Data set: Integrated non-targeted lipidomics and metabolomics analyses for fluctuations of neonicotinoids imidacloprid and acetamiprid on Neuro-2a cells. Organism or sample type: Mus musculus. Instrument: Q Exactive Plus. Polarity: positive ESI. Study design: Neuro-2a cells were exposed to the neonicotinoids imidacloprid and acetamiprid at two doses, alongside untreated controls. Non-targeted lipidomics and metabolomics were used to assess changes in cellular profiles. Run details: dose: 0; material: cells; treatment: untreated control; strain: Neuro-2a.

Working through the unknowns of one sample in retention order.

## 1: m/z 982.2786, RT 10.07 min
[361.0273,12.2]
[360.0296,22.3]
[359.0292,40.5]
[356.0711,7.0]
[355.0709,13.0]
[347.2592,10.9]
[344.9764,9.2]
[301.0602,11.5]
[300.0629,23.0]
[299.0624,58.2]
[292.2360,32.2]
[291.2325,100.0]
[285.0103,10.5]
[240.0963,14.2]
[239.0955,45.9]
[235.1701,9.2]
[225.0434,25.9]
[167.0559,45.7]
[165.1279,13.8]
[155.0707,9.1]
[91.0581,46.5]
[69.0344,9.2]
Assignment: Fragments with one fitting formula: 69.0344 C4H5O+.

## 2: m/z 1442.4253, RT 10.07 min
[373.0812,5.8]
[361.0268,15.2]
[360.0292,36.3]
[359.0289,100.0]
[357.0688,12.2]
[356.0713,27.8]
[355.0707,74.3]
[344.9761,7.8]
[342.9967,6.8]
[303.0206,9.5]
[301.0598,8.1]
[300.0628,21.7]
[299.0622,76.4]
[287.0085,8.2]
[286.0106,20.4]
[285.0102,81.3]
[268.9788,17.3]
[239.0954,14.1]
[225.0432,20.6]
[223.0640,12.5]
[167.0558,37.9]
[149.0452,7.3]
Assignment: Likely siloxane background ion.

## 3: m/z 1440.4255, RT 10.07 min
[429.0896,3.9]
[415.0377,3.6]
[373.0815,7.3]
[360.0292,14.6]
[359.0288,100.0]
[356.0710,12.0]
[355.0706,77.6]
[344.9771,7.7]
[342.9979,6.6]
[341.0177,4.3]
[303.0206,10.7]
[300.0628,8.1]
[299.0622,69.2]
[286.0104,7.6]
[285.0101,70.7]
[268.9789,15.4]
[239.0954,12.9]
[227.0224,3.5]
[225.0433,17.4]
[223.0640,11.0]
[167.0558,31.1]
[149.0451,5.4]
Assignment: Likely siloxane background ion.
